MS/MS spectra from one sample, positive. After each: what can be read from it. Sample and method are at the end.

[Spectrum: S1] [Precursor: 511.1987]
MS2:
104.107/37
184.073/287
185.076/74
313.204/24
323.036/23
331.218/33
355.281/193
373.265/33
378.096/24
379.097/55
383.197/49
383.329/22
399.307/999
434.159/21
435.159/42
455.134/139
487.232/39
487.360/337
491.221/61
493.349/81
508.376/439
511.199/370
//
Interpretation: Tentative composition C23H38NaO7P2+. This ion alone may not settle the call. Some main peaks are unassigned, so the spectrum may be mixed. RT = 2.3 min

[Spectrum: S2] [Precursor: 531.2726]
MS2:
117.069/22
119.086/999 "C9H11+"
133.065/175 "C9H9O+"
184.073/73
235.148/31
243.100/17
261.113/18
263.128/54 "C15H19O4+"
307.117/49 "C16H19O6+"
355.282/57
397.203/77 "C24H29O5+"
399.307/224 "C30H39+"
411.180/58 "C24H27O6+"
455.135/84
487.357/91
491.224/19
493.346/37
508.376/104
511.197/199
511.358/533
515.368/44
531.274/960 "precursor"
//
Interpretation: Tentative composition C33H39O6+. This ion alone may not settle the call. RT = 2.3 min

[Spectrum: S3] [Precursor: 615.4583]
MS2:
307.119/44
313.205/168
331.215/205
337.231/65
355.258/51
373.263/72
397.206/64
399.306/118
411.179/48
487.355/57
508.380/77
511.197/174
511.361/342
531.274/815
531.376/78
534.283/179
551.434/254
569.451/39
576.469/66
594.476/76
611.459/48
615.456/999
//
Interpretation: Tentative composition C36H64NaO6+. This ion alone may not settle the call. Some main peaks are unassigned, so the spectrum may be mixed. RT = 2.3 min

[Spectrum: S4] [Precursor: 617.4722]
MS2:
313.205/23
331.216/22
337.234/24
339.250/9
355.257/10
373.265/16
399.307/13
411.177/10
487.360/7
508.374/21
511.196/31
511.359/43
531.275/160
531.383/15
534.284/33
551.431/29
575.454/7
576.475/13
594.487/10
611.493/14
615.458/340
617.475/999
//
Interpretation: Tentative composition C36H66NaO6+. This scan alone may not settle the call. RT = 2.3 min

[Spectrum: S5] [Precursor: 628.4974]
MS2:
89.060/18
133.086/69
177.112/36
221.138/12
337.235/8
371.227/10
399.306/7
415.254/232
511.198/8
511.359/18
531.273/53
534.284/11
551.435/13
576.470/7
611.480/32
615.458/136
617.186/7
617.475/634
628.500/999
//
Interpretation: C32H70NO10+; most likely C32H66O10 as [M+NH4]+. No structure assigned. RT = 2.3 min

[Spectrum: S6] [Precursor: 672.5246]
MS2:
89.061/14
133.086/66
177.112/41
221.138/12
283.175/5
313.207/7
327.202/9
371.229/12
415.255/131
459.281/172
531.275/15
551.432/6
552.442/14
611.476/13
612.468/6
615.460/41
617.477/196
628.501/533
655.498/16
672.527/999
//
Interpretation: Tentative composition C34H74NO11+. RT = 2.3 min

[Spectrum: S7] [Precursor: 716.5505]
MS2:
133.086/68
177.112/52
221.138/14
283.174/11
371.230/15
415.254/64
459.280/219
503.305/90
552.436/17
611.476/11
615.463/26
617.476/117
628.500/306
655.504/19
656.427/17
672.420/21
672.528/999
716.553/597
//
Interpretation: Tentative composition C36H78NO12+. This scan alone may not settle the call. RT = 2.3 min

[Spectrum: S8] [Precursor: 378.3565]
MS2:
133.086/25
151.096/999 "C6H15O4+"
333.301/266 "C19H41O4+ (C2H7N lost)"
350.268/14
350.325/180
378.358/79 "precursor"
//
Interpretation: C21H48NO4+; most likely C21H44O4 as [M+NH4]+. No structure assigned. RT = 2.3 min.
Chance of each structure for C21H44O4 [M+NH4]+: 2-[2-(2-pentadecoxyethoxy)ethoxy]ethanol, CCCCCCCCCCCCCCCOCCOCCOCCO (0.42); other (0.58)

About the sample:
Source: Homo sapiens
Material: plasma
Title: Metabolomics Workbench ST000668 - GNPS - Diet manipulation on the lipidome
Keywords: Metabolomics Workbench, ST000668, MS analysis
Repository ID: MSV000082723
